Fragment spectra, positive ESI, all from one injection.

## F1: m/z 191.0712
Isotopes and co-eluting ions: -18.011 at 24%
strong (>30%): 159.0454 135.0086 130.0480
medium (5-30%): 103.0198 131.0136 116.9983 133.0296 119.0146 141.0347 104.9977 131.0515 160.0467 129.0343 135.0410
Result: Reads as iron adduct ion (FeC7H19O2+). Confidence 0.67. Eluted at 494 s. CE 13.

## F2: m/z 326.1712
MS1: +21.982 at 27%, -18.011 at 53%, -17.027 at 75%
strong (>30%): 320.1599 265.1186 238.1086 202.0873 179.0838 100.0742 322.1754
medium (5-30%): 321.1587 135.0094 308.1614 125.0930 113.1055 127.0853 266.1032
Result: Mass differences fit H2O to 308.1614. Fragments with one fitting formula: 113.1055 C6H13N2+. Eluted at 782 s. CE 24.

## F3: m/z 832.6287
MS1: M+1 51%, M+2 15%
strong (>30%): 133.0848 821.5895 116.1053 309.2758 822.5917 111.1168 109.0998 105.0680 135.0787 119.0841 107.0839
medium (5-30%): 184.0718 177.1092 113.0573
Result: Fragments with one fitting formula: 119.0841 C9H11+, 111.1168 C8H15+, 109.0998 C8H13+, 107.0839 C8H11+. Eluted at 996 s. CE 64.

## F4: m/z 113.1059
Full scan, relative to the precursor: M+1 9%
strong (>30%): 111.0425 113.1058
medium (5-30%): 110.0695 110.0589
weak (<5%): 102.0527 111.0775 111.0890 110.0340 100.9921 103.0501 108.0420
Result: Ion formula probably C6H13N2+. Possibly formed in the source. Eluted at 774 s. CE 7.

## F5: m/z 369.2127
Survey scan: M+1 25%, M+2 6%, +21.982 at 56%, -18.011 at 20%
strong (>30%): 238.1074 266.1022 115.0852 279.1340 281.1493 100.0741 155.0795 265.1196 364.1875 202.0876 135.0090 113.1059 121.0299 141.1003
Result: Fragments with one fitting formula: 115.0852 C5H11N2O+, 113.1059 C6H13N2+. Eluted at 963 s. CE 27.

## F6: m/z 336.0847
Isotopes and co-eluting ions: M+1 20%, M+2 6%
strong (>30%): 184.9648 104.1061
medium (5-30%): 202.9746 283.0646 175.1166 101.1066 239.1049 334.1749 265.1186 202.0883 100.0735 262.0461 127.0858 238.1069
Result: Fragments with one fitting formula: 127.0858 C6H11N2O+, 104.1061 C5H14NO+, 101.1066 C5H13N2+. Possible markers: 104.1061 (choline). Eluted at 448 s. CE 24.

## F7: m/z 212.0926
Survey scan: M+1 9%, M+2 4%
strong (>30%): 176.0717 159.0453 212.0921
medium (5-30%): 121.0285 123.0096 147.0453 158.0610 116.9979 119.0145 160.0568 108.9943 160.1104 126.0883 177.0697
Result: Mass differences fit 2 H2O to 176.0717, 3 H2O to 158.0610. Ranked ion formulas (unconfirmed): C7H18NO4S+, score 0.28. Eluted at 957 s. CE 14.5.

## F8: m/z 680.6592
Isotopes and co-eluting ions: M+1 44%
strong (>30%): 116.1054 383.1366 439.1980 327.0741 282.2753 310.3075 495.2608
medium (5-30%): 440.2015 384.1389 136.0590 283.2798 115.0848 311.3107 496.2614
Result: Fragments with one fitting formula: 115.0848 C5H11N2O+. Eluted at 1020 s. CE 52.

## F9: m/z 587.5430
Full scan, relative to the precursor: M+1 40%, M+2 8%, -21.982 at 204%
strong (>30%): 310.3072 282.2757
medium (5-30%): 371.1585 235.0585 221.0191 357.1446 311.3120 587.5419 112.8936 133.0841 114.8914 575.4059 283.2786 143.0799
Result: The ion is C36H72N2NaO2+. This ion alone may not settle the call. Eluted at 1343 s. CE 45.

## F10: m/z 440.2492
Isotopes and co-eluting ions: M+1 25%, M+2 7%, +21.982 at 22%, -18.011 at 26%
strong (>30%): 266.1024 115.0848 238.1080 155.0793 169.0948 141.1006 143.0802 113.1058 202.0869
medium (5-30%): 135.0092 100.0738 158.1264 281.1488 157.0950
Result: Fragments with one fitting formula: 143.0802 C6H11N2O2+, 115.0848 C5H11N2O+, 113.1058 C6H13N2+. Eluted at 885 s. CE 33.

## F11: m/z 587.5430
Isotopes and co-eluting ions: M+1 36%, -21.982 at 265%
strong (>30%): 310.3074 [C20H40NO+] 282.2757 [C18H36NO+]
medium (5-30%): 587.5411 [C36H72N2NaO2+ precursor] 309.3219 311.3113 221.0196 235.0586 575.4084 283.2814 133.0835 109.0988 249.0742 281.2932 [C18H37N2+] 575.0705
Result: Tentatively N-[2-(hexadecanoylamino)ethyl]octadecanamide, CCCCCCCCCCCCCCCCCC(=O)NCCNC(=O)CCCCCCCCCCCCCCC or a related isomer (C36H72N2O2, [M+Na]+). This ion alone may not settle the call. Confidence 0.69. Eluted at 1254 s. CE 45.

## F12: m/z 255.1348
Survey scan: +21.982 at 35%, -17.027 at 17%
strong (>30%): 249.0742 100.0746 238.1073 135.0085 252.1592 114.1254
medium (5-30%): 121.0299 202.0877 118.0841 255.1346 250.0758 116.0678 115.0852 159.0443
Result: Mass differences fit NH3 to 238.1073. Eluted at 886 s. CE 18.

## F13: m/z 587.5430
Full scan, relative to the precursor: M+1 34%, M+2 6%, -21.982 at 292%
strong (>30%): 310.3072 [C20H40NO+] 282.2766 [C18H36NO+]
medium (5-30%): 587.5402 [C36H72N2NaO2+ precursor] 283.2794 309.3236 [C20H41N2+] 235.0582 311.3115 575.4091 575.0748 125.0931 [C6H14NaO+] 221.0185 112.8945 371.1567 114.0895 [C6H12NO+]
Result: Tentatively N-[2-(hexadecanoylamino)ethyl]octadecanamide, CCCCCCCCCCCCCCCCCC(=O)NCCNC(=O)CCCCCCCCCCCCCCC or a related isomer (C36H72N2O2, [M+Na]+). This ion alone may not settle the call. Confidence 0.69. Eluted at 1183 s. CE 45.

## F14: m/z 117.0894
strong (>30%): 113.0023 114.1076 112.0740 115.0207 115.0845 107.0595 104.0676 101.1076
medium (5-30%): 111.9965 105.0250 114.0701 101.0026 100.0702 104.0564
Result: Unassigned. Eluted at 598 s. CE 6.9.

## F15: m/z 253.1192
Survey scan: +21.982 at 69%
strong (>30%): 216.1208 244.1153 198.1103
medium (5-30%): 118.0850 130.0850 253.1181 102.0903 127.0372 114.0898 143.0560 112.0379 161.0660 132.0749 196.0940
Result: Fragments with one fitting formula: 118.0850 C5H12NO2+. Eluted at 438 s. CE 18.

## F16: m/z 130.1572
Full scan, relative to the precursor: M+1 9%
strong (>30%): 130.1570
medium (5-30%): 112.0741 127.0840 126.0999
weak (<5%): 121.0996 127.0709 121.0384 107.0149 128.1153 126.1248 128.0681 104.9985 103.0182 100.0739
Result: Not annotated. Eluted at 921 s. CE 8.

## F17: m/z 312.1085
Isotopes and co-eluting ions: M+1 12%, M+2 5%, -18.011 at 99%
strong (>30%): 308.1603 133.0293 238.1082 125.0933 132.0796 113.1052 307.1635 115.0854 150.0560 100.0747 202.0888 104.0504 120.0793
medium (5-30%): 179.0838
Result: Mass differences fit C2H2O3 to 238.1082, C6H10O5 to 150.0560. Fragments with one fitting formula: 132.0796 C9H10N+, 120.0793 C8H10N+, 115.0854 C5H11N2O+. Possible markers: 120.0793 (phenylalanine immonium). Eluted at 438 s. CE 22.5.

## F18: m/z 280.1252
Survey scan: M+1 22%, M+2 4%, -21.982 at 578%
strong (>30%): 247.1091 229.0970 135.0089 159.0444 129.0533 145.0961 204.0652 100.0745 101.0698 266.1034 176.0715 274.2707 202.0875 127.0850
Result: Ion formula probably C11H19N3NaO4+. This ion alone may not settle the call. Eluted at 715 s. CE 20.

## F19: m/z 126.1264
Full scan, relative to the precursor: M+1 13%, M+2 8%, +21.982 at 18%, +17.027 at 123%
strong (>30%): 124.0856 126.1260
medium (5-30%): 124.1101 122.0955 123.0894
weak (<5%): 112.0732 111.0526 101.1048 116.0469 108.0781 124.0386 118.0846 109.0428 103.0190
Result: Fragments with one fitting formula: 124.1101 C8H14N+. Eluted at 1376 s. CE 8.

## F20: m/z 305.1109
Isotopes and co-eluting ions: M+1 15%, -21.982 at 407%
strong (>30%): 238.1077 [C9H20NO4S+] 100.0742 [C5H10NO+] 265.1168 202.0864 [C7H17NNaO2S+] 281.1493 176.0718 [C7H14NO2S+] 143.1158 [C7H15N2O+] 280.1177 305.1115 [C10H22N2NaO5S+ precursor] 113.1061 [C6H13N2+] 135.0089 212.0916 115.0848 [C5H11N2O+]
medium (5-30%): 112.0970
Result: Ion formula probably C10H22N2NaO5S+. This ion alone may not settle the call. Confidence 0.80. Eluted at 902 s. CE 22.

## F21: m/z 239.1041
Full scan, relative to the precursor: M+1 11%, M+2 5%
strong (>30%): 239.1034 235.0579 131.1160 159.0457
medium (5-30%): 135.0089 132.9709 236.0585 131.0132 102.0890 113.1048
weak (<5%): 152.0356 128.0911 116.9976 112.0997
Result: Ion formula probably C8H19N2O4S+. This spectrum alone may not be enough to confirm it. Eluted at 661 s. CE 17.

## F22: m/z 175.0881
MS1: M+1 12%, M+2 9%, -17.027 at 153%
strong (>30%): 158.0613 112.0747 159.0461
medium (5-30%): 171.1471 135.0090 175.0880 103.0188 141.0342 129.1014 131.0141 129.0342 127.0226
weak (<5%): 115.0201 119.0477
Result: Mass differences fit NH3 to 158.0613. Fragments with one fitting formula: 129.1014 C6H13N2O+. Eluted at 845 s. CE 12.

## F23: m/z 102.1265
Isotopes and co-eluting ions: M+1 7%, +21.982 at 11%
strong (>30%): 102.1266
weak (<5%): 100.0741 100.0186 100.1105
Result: Ion formula probably C6H16N+. Possibly formed in the source. Eluted at 649 s. CE 6.

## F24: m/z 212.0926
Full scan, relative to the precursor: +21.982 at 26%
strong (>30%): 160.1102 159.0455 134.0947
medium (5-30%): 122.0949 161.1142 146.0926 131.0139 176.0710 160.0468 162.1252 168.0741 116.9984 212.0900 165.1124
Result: Mass differences fit 2 H2O to 176.0710. Fragments with one fitting formula: 134.0947 C9H12N+, 122.0949 C8H12N+. Eluted at 1137 s. CE 14.5.

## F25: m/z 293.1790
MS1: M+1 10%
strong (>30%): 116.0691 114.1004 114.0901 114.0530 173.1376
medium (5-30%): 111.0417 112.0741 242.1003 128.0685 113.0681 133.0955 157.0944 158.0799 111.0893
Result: Fragments with one fitting formula: 173.1376 C7H17N4O+, 133.0955 C5H13N2O2+, 116.0691 C5H10NO2+. Eluted at 510 s. CE 21.

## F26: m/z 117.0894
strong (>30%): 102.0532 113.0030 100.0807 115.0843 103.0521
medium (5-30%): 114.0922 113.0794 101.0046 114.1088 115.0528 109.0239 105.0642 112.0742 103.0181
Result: Ion formula probably C6H13O2+. Possibly formed in the source. Eluted at 502 s. CE 6.9.

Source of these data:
Organism: Homo sapiens
Instrument: Agilent 6550 QTOF
Method: HILIC positive mode
Material: follicular fluid
This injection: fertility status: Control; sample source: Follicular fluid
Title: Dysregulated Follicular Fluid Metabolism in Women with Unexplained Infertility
